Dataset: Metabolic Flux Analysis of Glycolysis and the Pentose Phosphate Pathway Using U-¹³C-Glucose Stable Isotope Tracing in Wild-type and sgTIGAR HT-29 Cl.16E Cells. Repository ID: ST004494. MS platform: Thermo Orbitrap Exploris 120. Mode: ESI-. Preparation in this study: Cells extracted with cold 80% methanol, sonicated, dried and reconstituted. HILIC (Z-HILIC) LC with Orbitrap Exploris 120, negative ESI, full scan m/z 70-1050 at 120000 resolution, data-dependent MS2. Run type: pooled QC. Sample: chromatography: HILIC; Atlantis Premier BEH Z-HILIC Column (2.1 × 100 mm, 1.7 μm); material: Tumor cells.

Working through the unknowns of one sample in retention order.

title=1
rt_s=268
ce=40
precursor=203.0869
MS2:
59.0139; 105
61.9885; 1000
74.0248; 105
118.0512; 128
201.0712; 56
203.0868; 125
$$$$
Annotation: Best ion formula, uncertain: C8H17N2P2-. Possibly formed in the source. Much of the strong signal is not assigned to this ion. The spectrum may be mixed.

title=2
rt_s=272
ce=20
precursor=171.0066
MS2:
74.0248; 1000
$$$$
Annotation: Best ion formula, uncertain: C3H8O6P-. This scan alone may not settle the call. Much of the strong signal is not assigned to this ion. The spectrum may be mixed.

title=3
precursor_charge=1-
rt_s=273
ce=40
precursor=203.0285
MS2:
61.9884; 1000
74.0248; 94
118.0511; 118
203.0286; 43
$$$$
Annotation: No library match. No confident formula. Low-mass fragments fit 74.0248 C2H4NO2-.

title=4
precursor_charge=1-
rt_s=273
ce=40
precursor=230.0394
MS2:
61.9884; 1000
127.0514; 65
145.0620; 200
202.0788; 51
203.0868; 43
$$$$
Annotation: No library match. No confident formula.

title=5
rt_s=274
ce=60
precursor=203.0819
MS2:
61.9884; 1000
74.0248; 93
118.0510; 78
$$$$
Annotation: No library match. No confident formula. Low-mass fragments fit 74.0248 C2H4NO2-. The spectrum may be mixed.

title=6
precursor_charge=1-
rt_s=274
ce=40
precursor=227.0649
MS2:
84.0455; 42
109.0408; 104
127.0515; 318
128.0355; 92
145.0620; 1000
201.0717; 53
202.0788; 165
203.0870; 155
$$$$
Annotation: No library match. No confident formula. Low-mass fragments fit 145.0620 C5H9N2O3-, 128.0355 C5H6NO3-, 127.0515 C5H7N2O2-.

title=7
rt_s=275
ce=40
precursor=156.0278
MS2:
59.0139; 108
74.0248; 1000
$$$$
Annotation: Best ion formula, uncertain: C4H7NNaO4-. Another ion of the same compound would help confirm this. Estimated probability 0.68.
Fragment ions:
59.0139 C2H3O2- loss of C2H4NNaO2
74.0248 C2H4NO2- loss of C2H3NaO2

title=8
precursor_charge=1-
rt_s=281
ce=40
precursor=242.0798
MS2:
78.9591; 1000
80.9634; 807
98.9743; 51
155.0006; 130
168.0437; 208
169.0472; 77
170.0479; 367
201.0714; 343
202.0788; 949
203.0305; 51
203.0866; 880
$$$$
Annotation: Best ion formula, uncertain: C7H17NO6P-. Much of the strong signal is not assigned to this ion.

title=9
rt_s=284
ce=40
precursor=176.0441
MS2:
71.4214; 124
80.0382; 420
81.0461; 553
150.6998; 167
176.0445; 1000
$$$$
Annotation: [M+Na-2H]- of C6H9N3O2, probably histidine, NC(Cc1c[nH]cn1)C(=O)O. Another ion of the same compound would help confirm this. Estimated probability 0.84.
Fragment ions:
80.0382 C4H4N2-•
81.0461 C4H5N2- from *Cc1c[nH]cn1
176.0445 C6H7N3NaO2- (precursor)

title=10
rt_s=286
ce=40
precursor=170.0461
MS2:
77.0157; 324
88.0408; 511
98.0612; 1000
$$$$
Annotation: Best ion formula, uncertain: C7H8NO4-. Estimated probability 0.90.
Fragment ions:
88.0408 C3H6NO2- loss of C4H2O2
98.0612 C5H8NO- loss of C2O3

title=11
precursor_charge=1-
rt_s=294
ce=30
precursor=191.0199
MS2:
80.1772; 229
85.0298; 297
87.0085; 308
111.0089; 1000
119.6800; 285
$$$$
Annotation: [M-H]- of C6H8O7; a weak lead is Citric acid, O=C(O)CC(O)(CC(=O)O)C(=O)O or something close to it. Likely class: Carboxylic acids and derivatives. Estimated probability 0.64.
Possible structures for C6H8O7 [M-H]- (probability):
Citric acid, O=C(O)CC(O)(CC(=O)O)C(=O)O 43%
other 57%
Fragment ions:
85.0298 C4H5O2- loss of C2H2O5
87.0085 C3H3O3- loss of C3H4O4
111.0089 C5H3O3- loss of CH4O4

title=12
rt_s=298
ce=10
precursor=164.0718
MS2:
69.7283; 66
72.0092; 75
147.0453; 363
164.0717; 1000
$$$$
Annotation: Phenylalanine, NC(Cc1ccccc1)C(=O)O; C9H11NO2, [M-H]-. No standard was run. Likely class: Carboxylic acids and derivatives. Estimated probability 0.97.
Possible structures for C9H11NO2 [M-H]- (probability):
Phenylalanine, NC(Cc1ccccc1)C(=O)O 97%
other 3%
Fragment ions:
72.0092 C2H2NO2- loss of C7H8
147.0453 C9H7O2- loss of NH3
164.0717 C9H10NO2- (precursor)

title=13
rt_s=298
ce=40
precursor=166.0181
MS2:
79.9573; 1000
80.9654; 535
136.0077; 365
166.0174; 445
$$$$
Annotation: [M-H]- of C4H9NO4S; best candidate, uncertain: 2-(2-oxoethylamino)ethanesulfonic acid, O=CCNCCS(=O)(=O)O. Likely class: Organic sulfonic acids and derivatives. Estimated probability 0.61.
Possible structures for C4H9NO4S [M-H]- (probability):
2-(2-oxoethylamino)ethanesulfonic acid, O=CCNCCS(=O)(=O)O 61%
3-amino-4-oxobutane-1-sulfonic acid, NC(C=O)CCS(=O)(=O)O 12%
other 27%
Fragment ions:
80.9654 HO3S- loss of C4H7NO
136.0077 C3H6NO3S- loss of CH2O
166.0174 C4H8NO4S- (precursor)

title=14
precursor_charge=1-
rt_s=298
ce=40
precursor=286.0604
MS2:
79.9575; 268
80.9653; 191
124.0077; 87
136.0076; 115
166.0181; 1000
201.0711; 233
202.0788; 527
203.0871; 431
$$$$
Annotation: Best ion formula, uncertain: C8H16NO8S-. This scan alone may not settle the call. Estimated probability 0.73.
Possible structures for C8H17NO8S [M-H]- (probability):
O=S(=O)(O)CCNC1OC(CO)C(O)C(O)C1O 7%
O=CC(NCCS(=O)(=O)O)C(O)C(O)C(O)CO (in silico) 3%
other 90%
Fragment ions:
80.9653 HO3S-
124.0077 C2H6NO3S- loss of C6H10O5
136.0076 C3H6NO3S- loss of C5H10O5
166.0181 C4H8NO4S- loss of C4H8O4

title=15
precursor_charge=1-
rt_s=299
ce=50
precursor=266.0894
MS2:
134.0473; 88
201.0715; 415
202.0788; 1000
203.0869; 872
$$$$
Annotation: Best ion formula, uncertain: C10H12N5O4-. Much of the strong signal is not assigned to this ion.

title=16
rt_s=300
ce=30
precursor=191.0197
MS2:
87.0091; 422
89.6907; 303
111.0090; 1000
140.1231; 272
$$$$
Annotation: C6H7O7-; most likely C6H8O7 as [M-H]-. No structure assigned. Estimated probability 0.78.
Possible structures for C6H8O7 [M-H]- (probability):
Citric acid, O=C(O)CC(O)(CC(=O)O)C(=O)O 36%
Glucaro-1,4-lactone, O=C1OC(C(O)C(=O)O)C(O)C1O 10%
4,5-dehydro-glucuronic acid, O=C(O)C1=C(O)C(O)C(O)C(O)O1 7%
other 47%
Fragment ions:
87.0091 C3H3O3- loss of C3H4O4
111.0090 C5H3O3- loss of CH4O4

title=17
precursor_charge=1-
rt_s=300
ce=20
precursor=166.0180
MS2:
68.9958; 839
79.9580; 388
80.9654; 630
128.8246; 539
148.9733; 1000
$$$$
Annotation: C4H8NO4S-; most likely C4H9NO4S as [M-H]-. No structure assigned. Much of the strong signal is not assigned to this ion.

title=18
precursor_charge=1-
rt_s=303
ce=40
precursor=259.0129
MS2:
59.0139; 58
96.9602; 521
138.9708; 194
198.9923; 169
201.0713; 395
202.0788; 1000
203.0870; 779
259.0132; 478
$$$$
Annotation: Ion formula C6H11O9S-; adduct and structure open. Much of the strong signal is not assigned to this ion.

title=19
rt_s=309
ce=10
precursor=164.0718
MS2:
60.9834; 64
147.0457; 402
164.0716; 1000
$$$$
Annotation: C9H10NO2-; most likely C9H11NO2 as [M-H]-. No structure assigned. This scan alone may not settle the call. Estimated probability 0.91.
Possible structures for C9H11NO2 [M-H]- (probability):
Phenylalanine, NC(Cc1ccccc1)C(=O)O 43%
4-(2-aminocyclopropyl)benzene-1,3-diol, NC1CC1c1ccc(O)cc1O 3%
other 54%
Fragment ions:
147.0457 C9H7O2- loss of NH3
164.0716 C9H10NO2- (precursor)
